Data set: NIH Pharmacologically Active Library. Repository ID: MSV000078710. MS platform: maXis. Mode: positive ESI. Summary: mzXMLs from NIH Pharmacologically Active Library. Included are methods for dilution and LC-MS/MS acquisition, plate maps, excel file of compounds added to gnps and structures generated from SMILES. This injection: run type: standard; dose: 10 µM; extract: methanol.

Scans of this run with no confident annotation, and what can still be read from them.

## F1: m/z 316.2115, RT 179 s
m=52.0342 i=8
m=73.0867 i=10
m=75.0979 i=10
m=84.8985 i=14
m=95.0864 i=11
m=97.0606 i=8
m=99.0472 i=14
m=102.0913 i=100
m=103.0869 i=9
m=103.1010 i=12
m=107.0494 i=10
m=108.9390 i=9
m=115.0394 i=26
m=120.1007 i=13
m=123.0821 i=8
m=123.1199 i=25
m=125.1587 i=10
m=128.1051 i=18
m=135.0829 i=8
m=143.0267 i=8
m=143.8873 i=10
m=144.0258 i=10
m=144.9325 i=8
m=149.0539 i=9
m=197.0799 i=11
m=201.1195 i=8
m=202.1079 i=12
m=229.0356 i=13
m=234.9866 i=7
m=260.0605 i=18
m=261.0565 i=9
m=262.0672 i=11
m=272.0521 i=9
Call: Tentative composition C16H30NO5+. This scan alone may not settle the call.
Ranked candidates: COC(=O)CCC(=O)OCCN1C(C)(C)CC(O)CC1(C)C as [M+H]+: 10%; CCC=CC[N+](C)(CCOC)CCOC(=O)CCC(=O)OC as [M]+: 5%; COC(=O)CCC(=O)OCCN1C(C)(C)CCC(O)C1(C)C as [M+H]+: 3%; none of these: 82%
Peaks: 202.1079 C9H16NO4+; 128.1051 C7H14NO+; 120.1007 C5H14NO2+; 115.0394 C5H7O3+; 107.0494 C7H7O+; 102.0913 C5H12NO+; 95.0864 C7H11+

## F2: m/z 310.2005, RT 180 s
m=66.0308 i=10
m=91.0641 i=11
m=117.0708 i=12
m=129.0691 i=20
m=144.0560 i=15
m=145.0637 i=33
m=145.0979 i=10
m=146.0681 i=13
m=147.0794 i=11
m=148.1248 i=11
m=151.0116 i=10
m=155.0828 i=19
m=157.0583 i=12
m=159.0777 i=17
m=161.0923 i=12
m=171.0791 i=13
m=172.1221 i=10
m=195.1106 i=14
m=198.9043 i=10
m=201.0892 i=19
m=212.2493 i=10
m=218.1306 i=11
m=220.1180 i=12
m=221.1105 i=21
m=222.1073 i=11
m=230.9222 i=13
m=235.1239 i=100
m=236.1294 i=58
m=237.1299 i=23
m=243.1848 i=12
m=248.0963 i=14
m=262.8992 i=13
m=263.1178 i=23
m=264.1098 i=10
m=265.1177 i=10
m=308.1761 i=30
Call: Tentative composition C17H28NO4+. Some main peaks are unassigned, so the spectrum may be mixed.

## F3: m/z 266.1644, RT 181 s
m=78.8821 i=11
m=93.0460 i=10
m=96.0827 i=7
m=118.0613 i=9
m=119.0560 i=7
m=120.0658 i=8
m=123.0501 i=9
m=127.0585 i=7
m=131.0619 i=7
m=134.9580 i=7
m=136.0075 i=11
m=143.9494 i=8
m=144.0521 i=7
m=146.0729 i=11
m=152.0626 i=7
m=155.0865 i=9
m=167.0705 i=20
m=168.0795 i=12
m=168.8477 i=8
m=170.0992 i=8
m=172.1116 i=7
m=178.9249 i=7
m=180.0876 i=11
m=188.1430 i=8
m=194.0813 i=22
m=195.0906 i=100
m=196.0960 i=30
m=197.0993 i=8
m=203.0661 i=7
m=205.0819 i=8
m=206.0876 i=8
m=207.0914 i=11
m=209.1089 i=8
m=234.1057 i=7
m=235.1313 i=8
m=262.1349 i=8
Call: Tentatively Mirtazapine, CN1CCN2c3ncccc3Cc3ccccc3C2C1 (C17H19N3, [M+H]+).
Ranked candidates for C17H19N3 [M+H]+: Mirtazapine, CN1CCN2c3ncccc3Cc3ccccc3C2C1: 58%; Brevicolline, Cc1ncc(C2CCCN2C)c2c1[nH]c1ccccc12: 4%; none of these: 38%
Peaks: 209.1089 C14H13N2+; 207.0914 C14H11N2+; 195.0906 C13H11N2+; 188.1430 C13H18N+; 172.1116 C12H14N+; 168.0795 C12H10N+; 155.0865 C12H11+; 131.0619 C8H7N2+; 93.0460 C5H5N2+

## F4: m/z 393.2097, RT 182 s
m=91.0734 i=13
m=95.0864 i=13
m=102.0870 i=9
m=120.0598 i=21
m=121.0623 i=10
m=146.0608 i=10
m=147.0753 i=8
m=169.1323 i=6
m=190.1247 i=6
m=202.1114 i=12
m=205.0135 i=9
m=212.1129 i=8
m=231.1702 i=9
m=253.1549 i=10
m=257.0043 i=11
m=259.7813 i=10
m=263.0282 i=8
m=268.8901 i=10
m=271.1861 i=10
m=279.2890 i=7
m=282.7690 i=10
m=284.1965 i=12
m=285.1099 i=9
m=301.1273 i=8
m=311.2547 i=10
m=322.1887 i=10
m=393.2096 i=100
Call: Tentative composition C23H26FN4O+. Another ion of the same compound would help confirm this.
Peaks: 393.2096 C23H26FN4O+ (precursor); 322.1887 C20H24N3O+; 285.1099 C21H14F+; 271.1861 C19H24F+; 169.1323 C9H17N2O+; 146.0608 C9H8NO+; 95.0864 C7H11+

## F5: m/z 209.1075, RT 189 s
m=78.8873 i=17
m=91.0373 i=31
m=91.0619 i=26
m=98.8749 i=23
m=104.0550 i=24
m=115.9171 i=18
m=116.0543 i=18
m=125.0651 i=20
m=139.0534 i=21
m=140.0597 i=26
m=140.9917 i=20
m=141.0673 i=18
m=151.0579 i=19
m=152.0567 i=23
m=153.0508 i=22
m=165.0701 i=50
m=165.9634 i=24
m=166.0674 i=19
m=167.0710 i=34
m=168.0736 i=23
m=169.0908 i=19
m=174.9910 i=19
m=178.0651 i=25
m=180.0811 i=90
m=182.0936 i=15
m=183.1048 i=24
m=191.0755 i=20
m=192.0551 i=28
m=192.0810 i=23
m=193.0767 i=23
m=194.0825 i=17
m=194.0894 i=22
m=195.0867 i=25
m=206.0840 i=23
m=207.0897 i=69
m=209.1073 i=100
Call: Tentatively Neocuproine, Cc1ccc2ccc3ccc(C)nc3c2n1 (C14H12N2, [M+H]+).

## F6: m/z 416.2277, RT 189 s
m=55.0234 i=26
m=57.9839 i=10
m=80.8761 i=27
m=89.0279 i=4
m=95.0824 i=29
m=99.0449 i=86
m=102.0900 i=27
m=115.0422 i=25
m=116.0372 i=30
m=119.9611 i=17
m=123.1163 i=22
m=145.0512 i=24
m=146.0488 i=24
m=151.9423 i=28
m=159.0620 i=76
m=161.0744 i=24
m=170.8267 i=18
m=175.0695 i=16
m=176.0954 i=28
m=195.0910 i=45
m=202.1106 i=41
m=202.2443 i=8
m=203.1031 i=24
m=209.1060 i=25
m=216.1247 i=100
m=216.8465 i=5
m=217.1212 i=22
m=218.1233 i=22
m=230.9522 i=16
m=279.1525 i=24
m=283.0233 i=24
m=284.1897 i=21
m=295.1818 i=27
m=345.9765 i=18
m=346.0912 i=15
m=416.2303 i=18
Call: The ion is C20H34NO8+. This scan alone may not settle the call. Some main peaks are unassigned, so the spectrum may be mixed.

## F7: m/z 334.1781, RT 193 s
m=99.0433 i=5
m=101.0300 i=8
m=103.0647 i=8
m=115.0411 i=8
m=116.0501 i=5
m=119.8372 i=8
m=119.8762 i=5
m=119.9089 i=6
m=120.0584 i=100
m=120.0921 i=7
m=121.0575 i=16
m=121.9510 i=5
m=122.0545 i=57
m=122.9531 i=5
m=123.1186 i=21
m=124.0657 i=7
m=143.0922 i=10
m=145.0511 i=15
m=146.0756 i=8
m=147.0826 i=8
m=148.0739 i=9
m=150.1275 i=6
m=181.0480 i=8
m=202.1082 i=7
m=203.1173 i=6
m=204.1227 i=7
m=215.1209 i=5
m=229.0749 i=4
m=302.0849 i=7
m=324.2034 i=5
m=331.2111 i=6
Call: Tentatively Adiphenine, CCN(CC)CCOC(=O)C(c1ccccc1)c1ccccc1 (C20H25NO2, [M+Na]+). Another ion of the same compound would help confirm this.
Peaks: 150.1275 C10H16N+; 116.0501 C8H6N+; 99.0433 C5H7O2+

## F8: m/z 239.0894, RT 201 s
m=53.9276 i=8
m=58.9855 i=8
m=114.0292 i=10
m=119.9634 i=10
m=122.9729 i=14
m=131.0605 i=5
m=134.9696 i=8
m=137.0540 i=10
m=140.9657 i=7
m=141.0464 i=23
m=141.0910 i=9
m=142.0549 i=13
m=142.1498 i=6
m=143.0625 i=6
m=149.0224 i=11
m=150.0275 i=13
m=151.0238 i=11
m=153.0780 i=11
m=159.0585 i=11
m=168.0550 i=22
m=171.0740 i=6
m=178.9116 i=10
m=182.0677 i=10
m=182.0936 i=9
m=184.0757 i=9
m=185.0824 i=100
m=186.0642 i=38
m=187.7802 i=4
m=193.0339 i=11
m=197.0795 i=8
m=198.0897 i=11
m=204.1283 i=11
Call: Tentative composition C12H15O5+. This scan alone may not settle the call. Some main peaks are unassigned, so the spectrum may be mixed.

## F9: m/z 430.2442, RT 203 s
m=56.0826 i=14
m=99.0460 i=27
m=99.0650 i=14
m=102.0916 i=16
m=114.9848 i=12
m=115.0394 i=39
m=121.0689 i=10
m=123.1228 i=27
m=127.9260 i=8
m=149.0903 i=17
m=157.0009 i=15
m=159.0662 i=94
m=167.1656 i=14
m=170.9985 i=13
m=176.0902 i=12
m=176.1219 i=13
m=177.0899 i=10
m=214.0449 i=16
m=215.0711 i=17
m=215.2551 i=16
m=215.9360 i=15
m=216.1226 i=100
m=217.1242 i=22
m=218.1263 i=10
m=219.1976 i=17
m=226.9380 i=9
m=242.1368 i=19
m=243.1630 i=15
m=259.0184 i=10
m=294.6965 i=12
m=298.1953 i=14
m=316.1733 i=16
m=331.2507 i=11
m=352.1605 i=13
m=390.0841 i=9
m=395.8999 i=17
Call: Likely COC(=O)CCC(=O)OCCN1C(C)(C)CC(OC(=O)CCC(=O)OC)CC1(C)C (C21H35NO8, [M+H]+). This scan alone may not settle the call.
Ranked candidates for C21H35NO8 [M+H]+: COC(=O)CCC(=O)OCCN1C(C)(C)CC(OC(=O)CCC(=O)OC)CC1(C)C: 72%; none of these: 28%
Peaks: 331.2507 C18H35O5+; 316.1733 C15H26NO6+; 242.1368 C12H20NO4+; 216.1226 C10H18NO4+; 215.0711 C13H11O3+; 177.0899 C11H13O2+; 176.0902 C7H14NO4+; 159.0662 C7H11O4+ (*CCOC(=O)CCC(=O)OC); 115.0394 C5H7O3+ (*C(=O)CCC(=O)OC); 102.0916 C5H12NO+

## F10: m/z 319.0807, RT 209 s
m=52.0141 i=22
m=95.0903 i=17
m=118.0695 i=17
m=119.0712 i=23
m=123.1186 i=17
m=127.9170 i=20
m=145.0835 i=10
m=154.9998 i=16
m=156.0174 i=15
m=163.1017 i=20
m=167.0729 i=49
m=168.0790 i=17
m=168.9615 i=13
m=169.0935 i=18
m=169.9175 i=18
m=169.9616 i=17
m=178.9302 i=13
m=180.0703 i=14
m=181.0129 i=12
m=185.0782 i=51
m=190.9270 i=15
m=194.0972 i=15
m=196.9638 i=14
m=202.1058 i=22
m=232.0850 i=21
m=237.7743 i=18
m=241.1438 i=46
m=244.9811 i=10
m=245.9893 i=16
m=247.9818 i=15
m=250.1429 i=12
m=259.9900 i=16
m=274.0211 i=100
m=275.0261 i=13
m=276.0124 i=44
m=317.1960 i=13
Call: Tentatively Brompheniramine, CN(C)CCC(c1ccc(Br)cc1)c1ccccn1 (C16H19BrN2, [M+H]+). Some main peaks are unassigned, so the spectrum may be mixed.

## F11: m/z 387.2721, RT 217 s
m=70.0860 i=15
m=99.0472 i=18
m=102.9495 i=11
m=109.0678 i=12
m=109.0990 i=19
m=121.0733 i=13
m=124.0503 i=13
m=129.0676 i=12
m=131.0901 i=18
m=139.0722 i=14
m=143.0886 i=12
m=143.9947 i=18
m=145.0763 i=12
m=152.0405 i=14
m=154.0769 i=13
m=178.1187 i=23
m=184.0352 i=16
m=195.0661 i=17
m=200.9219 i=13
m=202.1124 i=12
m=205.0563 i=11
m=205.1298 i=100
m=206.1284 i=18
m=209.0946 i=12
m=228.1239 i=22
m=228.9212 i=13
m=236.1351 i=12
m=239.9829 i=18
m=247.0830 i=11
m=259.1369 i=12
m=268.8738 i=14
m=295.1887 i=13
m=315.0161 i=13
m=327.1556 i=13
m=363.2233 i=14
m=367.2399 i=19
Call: Tentative composition C20H36N4NaO2+. This scan alone may not settle the call.
Peaks: 236.1351 C10H19N3NaO2+; 206.1284 C11H16N3O+; 205.1298 C10H18N2NaO+; 178.1187 C9H17NNaO+; 145.0763 C9H9N2+; 139.0722 C6H12NaO2+; 124.0503 C5H6N3O+

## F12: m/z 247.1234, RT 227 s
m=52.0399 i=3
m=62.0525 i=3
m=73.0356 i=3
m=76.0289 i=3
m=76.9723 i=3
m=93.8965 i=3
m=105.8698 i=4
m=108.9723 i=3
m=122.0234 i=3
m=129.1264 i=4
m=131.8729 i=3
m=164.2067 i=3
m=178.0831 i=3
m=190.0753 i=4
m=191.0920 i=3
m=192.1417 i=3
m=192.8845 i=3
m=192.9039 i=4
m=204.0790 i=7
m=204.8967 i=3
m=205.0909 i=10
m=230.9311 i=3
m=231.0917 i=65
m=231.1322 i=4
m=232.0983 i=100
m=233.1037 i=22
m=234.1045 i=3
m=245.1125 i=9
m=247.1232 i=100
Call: Tentative composition C17H15N2+. This scan alone may not settle the call.
Ranked candidates for C17H14N2 [M+H]+: Ellipticine, Cc1c2ccncc2c(C)c2c1[nH]c1ccccc12: 5%; Olivacine, Cc1nccc2c(C)c3[nH]c4ccccc4c3cc12: 3%; 5,11-dimethyl-10H-pyrido[3,4-b]carbazole, Cc1c2cnccc2c(C)c2c1[nH]c1ccccc12: 3%; none of these: 89%
Peaks: 247.1232 C17H15N2+ (precursor); 231.0917 C16H11N2+; 204.0790 C15H10N+

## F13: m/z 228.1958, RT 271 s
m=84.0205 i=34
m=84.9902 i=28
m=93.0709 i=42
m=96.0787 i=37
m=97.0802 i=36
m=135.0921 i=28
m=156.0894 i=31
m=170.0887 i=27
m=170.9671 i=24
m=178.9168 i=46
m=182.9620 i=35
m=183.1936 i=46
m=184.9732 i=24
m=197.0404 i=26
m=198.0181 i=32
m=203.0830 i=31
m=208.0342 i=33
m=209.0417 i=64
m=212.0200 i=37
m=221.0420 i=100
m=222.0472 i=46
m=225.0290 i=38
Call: Tentative composition C13H26NO2+. This scan alone may not settle the call. Some main peaks are unassigned, so the spectrum may be mixed.

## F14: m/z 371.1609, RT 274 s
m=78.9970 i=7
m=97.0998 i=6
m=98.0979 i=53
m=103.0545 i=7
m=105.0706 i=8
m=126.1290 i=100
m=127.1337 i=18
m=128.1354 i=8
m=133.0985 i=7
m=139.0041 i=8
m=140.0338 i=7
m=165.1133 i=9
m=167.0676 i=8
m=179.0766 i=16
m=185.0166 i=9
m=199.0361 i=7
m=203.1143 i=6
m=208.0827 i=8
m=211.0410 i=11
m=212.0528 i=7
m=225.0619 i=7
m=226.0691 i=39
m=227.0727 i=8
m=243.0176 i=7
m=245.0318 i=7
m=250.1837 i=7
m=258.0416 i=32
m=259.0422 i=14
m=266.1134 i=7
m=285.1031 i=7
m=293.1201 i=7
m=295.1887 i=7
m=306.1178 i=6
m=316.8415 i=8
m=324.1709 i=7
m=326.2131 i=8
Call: Tentative composition C21H27N2S2+.
Peaks: 258.0416 C14H12NS2+; 212.0528 C13H10NS+; 199.0361 C8H11N2S2+; 167.0676 C5H15N2S2+; 126.1290 C8H16N+; 105.0706 C8H9+; 103.0545 C8H7+; 98.0979 C6H12N+; 97.0998 C7H13+

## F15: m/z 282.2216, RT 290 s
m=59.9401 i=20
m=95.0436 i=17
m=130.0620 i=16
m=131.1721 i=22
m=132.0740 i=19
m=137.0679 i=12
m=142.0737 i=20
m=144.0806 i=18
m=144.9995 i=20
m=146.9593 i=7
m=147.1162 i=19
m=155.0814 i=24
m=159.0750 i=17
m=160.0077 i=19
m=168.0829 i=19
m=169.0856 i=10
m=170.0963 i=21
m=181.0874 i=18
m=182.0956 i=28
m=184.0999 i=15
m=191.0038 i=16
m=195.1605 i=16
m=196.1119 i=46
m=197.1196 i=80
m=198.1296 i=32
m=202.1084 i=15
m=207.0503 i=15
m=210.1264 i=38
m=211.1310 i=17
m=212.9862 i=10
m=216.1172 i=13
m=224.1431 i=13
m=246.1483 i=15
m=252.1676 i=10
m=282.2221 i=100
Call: Tentative composition C20H28N+.
